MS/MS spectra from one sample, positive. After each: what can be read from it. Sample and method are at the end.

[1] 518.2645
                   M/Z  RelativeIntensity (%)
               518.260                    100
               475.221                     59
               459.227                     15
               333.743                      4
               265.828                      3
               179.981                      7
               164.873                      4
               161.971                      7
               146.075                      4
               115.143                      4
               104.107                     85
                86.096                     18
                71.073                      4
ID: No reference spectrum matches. Tentative formulas, best first: C23H46KNO7P+, score 0.27. By mass alone: 104.107 C5H14NO+, 86.096 C5H12N+. Possible markers: 104.107 (choline), 86.096 (leucine or isoleucine immonium). tR 472 s.

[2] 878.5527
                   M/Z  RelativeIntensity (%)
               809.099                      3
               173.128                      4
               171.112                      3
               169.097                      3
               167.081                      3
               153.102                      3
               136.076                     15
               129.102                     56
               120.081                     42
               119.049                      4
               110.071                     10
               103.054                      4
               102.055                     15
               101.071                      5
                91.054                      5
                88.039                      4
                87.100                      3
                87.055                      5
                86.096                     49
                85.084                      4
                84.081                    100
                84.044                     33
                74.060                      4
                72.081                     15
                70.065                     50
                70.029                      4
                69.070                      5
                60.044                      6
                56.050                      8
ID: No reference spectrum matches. No confident formula. By mass alone: 136.076 C8H10NO+, 129.102 C6H13N2O+, 120.081 C8H10N+, 110.071 C5H8N3+, 102.055 C4H8NO2+, 101.071 C4H9N2O+, 91.054 C7H7+, 87.055 C3H7N2O+, 86.096 C5H12N+, 84.081 C5H10N+, 84.044 C4H6NO+, 72.081 C4H10N+, 70.065 C4H8N+, 69.070 C5H9+, 60.044 C2H6NO+, 56.050 C3H6N+. Possible markers: 136.076 (tyrosine immonium), 120.081 (phenylalanine immonium), 86.096 (leucine or isoleucine immonium). tR 320 s.

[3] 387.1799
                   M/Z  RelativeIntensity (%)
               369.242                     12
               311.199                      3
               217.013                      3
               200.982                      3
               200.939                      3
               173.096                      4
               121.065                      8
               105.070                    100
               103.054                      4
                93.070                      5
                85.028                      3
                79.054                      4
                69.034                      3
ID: Likely formula C22H26O6 ([M+H]+, ion C22H27O6+). tR 382 s.
Structure candidates for C22H26O6 [M+H]+, most likely first: 0.51 Cc1ccc(C2OC3COC(c4ccc(C)cc4)OC3C(C(O)CO)O2)cc1 | 0.05 Cc1ccc(C2OCC(C3OC(c4ccc(C)cc4)OC3C(O)CO)O2)cc1 | 0.04 Cc1ccc(C2OCC(C(O)C(O)C3COC(c4ccc(C)cc4)O3)O2)cc1 | 0.40 something else
Peak formulas, by exact mass: 121.065 C8H9O+ | 105.070 C8H9+ | 93.070 C7H9+

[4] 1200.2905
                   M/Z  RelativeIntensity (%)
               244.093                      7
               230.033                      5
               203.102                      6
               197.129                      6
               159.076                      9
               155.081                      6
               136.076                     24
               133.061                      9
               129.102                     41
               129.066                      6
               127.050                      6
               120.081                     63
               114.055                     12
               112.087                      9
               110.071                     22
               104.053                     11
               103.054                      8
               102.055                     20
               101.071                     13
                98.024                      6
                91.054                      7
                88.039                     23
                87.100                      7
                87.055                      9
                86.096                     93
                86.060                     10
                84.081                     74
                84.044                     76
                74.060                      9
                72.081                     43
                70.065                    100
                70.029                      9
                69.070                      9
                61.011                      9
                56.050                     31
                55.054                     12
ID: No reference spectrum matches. No confident formula. By mass alone: 159.076 C6H11N2O3+, 136.076 C8H10NO+, 129.102 C6H13N2O+, 129.066 C5H9N2O2+, 127.050 C5H7N2O2+, 120.081 C8H10N+, 114.055 C5H8NO2+, 110.071 C5H8N3+, 103.054 C8H7+, 102.055 C4H8NO2+, 101.071 C4H9N2O+, 98.024 C4H4NO2+, 91.054 C7H7+, 88.039 C3H6NO2+, 87.055 C3H7N2O+, 86.096 C5H12N+, 86.060 C4H8NO+, 84.081 C5H10N+, 84.044 C4H6NO+, 74.060 C3H8NO+, 72.081 C4H10N+, 70.065 C4H8N+, 70.029 C3H4NO+, 69.070 C5H9+, 56.050 C3H6N+, 55.054 C4H7+. Possible markers: 136.076 (tyrosine immonium), 120.081 (phenylalanine immonium), 110.071 (histidine immonium). tR 322 s.

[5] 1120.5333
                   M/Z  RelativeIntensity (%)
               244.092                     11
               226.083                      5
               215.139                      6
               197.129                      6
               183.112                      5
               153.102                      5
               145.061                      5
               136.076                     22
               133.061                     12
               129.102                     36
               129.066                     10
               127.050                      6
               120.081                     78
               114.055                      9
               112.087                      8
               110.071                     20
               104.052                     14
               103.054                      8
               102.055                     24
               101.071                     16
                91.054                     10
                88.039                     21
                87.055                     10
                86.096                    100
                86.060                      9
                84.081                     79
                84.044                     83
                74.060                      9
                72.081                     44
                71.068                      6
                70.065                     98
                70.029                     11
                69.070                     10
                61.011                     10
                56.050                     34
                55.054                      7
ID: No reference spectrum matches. No confident formula. By mass alone: 153.102 C8H13N2O+, 145.061 C5H9N2O3+, 136.076 C8H10NO+, 129.102 C6H13N2O+, 129.066 C5H9N2O2+, 127.050 C5H7N2O2+, 120.081 C8H10N+, 114.055 C5H8NO2+, 112.087 C5H10N3+, 110.071 C5H8N3+, 103.054 C8H7+, 102.055 C4H8NO2+, 101.071 C4H9N2O+, 91.054 C7H7+, 88.039 C3H6NO2+, 87.055 C3H7N2O+, 86.096 C5H12N+, 86.060 C4H8NO+, 84.081 C5H10N+, 84.044 C4H6NO+, 74.060 C3H8NO+, 72.081 C4H10N+, 70.065 C4H8N+, 70.029 C3H4NO+, 69.070 C5H9+, 56.050 C3H6N+, 55.054 C4H7+. Possible markers: 136.076 (tyrosine immonium), 120.081 (phenylalanine immonium), 110.071 (histidine immonium). tR 318 s.

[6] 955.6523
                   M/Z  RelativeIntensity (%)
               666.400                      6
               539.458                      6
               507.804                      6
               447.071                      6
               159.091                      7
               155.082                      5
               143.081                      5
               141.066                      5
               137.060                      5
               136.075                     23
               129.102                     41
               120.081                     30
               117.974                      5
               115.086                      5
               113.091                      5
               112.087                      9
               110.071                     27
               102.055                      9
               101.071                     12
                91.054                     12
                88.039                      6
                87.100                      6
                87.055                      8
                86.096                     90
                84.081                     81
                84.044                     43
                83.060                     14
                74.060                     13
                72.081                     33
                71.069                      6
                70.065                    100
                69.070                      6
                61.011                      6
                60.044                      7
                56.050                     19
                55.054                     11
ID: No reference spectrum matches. No confident formula. By mass alone: 159.091 C10H11N2+, 155.082 C7H11N2O2+, 143.081 C6H11N2O2+, 141.066 C6H9N2O2+, 120.081 C8H10N+, 115.086 C5H11N2O+, 112.087 C5H10N3+, 110.071 C5H8N3+, 102.055 C4H8NO2+, 101.071 C4H9N2O+, 91.054 C7H7+, 88.039 C3H6NO2+, 87.055 C3H7N2O+, 86.096 C5H12N+, 84.081 C5H10N+, 84.044 C4H6NO+, 83.060 C4H7N2+, 74.060 C3H8NO+, 72.081 C4H10N+, 70.065 C4H8N+, 69.070 C5H9+, 60.044 C2H6NO+, 56.050 C3H6N+, 55.054 C4H7+. Possible markers: 120.081 (phenylalanine immonium), 110.071 (histidine immonium), 86.096 (leucine or isoleucine immonium). tR 315 s.

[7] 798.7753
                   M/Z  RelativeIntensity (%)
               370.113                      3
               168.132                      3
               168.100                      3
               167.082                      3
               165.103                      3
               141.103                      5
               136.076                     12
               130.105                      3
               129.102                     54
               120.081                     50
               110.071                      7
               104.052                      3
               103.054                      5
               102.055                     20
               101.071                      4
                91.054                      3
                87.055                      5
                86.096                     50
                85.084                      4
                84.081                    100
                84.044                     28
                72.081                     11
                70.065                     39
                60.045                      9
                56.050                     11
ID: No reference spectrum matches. No confident formula. By mass alone: 136.076 C8H10NO+, 129.102 C6H13N2O+, 120.081 C8H10N+, 110.071 C5H8N3+, 102.055 C4H8NO2+, 87.055 C3H7N2O+, 86.096 C5H12N+, 84.081 C5H10N+, 84.044 C4H6NO+, 72.081 C4H10N+, 70.065 C4H8N+, 60.045 C2H6NO+, 56.050 C3H6N+. Possible markers: 120.081 (phenylalanine immonium), 86.096 (leucine or isoleucine immonium), 84.081 (lysine or pipecolate immonium). tR 320 s.

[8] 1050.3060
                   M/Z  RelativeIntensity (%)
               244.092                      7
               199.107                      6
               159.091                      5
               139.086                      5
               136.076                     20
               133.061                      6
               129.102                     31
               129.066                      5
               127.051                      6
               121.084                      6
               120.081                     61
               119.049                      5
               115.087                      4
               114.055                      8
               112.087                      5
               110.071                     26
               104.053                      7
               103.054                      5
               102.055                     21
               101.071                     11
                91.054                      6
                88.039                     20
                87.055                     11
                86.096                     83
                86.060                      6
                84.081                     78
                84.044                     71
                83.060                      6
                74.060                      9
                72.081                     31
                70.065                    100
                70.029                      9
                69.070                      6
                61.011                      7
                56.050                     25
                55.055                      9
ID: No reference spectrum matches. No confident formula. By mass alone: 136.076 C8H10NO+, 129.102 C6H13N2O+, 129.066 C5H9N2O2+, 127.051 C5H7N2O2+, 120.081 C8H10N+, 114.055 C5H8NO2+, 110.071 C5H8N3+, 102.055 C4H8NO2+, 101.071 C4H9N2O+, 91.054 C7H7+, 88.039 C3H6NO2+, 87.055 C3H7N2O+, 86.096 C5H12N+, 86.060 C4H8NO+, 84.081 C5H10N+, 84.044 C4H6NO+, 83.060 C4H7N2+, 74.060 C3H8NO+, 72.081 C4H10N+, 70.065 C4H8N+, 70.029 C3H4NO+, 69.070 C5H9+, 56.050 C3H6N+, 55.055 C4H7+. Possible markers: 136.076 (tyrosine immonium), 120.081 (phenylalanine immonium), 110.071 (histidine immonium). tR 323 s.

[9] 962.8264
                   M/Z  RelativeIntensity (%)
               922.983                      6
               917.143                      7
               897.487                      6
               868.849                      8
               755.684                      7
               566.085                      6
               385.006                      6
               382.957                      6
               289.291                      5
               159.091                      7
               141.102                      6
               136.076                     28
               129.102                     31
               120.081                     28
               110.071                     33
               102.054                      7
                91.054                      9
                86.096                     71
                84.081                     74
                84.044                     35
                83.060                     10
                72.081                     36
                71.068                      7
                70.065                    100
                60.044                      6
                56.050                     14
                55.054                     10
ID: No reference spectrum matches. No confident formula. By mass alone: 159.091 C10H11N2+, 141.102 C7H13N2O+, 136.076 C8H10NO+, 129.102 C6H13N2O+, 120.081 C8H10N+, 110.071 C5H8N3+, 102.054 C4H8NO2+, 91.054 C7H7+, 86.096 C5H12N+, 84.081 C5H10N+, 84.044 C4H6NO+, 83.060 C4H7N2+, 72.081 C4H10N+, 70.065 C4H8N+, 60.044 C2H6NO+, 56.050 C3H6N+, 55.054 C4H7+. Possible markers: 136.076 (tyrosine immonium), 120.081 (phenylalanine immonium), 110.071 (histidine immonium). tR 318 s.

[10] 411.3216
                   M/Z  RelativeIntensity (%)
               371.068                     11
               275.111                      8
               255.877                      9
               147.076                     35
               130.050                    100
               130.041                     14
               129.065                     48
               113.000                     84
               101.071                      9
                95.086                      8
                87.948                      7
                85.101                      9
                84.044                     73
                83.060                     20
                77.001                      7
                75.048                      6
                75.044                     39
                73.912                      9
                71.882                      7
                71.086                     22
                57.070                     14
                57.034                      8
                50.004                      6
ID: A weak lead: FA 18:1 amide of glutamine, C23H42N2O4, [M+H]+. tR 487 s.
Peak formulas, by exact mass: 147.076 C5H11N2O3+ | 130.050 C5H8NO3+ | 130.041 C9H6O+• | 129.065 C5H9N2O2+ | 101.071 C4H9N2O+ | 95.086 C7H11+ | 85.101 C6H13+ | 84.044 C4H6NO+ | 83.060 C4H7N2+ | 75.044 C3H7O2+ | 71.086 C5H11+ | 57.070 C4H9+ | 57.034 C3H5O+

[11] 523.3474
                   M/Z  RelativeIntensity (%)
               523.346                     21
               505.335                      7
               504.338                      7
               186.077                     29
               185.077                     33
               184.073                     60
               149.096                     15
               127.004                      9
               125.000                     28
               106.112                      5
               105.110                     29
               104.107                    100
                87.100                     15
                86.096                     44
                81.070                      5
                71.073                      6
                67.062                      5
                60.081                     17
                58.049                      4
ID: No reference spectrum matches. No confident formula. By mass alone: 149.096 C10H13O+, 104.107 C5H14NO+, 86.096 C5H12N+, 81.070 C6H9+, 60.081 C3H10N+. Possible markers: 104.107 (choline). tR 445 s.

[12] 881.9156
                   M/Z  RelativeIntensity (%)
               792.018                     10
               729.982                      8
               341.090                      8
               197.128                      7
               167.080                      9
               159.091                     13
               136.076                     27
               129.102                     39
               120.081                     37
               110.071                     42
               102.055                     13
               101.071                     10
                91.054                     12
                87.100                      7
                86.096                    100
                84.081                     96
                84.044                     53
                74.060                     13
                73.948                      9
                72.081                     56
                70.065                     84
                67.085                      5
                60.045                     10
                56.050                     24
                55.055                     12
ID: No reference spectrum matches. No confident formula. By mass alone: 159.091 C10H11N2+, 136.076 C8H10NO+, 129.102 C6H13N2O+, 120.081 C8H10N+, 110.071 C5H8N3+, 102.055 C4H8NO2+, 101.071 C4H9N2O+, 91.054 C7H7+, 86.096 C5H12N+, 84.081 C5H10N+, 84.044 C4H6NO+, 74.060 C3H8NO+, 72.081 C4H10N+, 70.065 C4H8N+, 60.045 C2H6NO+, 56.050 C3H6N+, 55.055 C4H7+. Possible markers: 136.076 (tyrosine immonium), 120.081 (phenylalanine immonium), 110.071 (histidine immonium). tR 318 s.

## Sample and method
Organism: Mus musculus
MS platform: Q Exactive
Study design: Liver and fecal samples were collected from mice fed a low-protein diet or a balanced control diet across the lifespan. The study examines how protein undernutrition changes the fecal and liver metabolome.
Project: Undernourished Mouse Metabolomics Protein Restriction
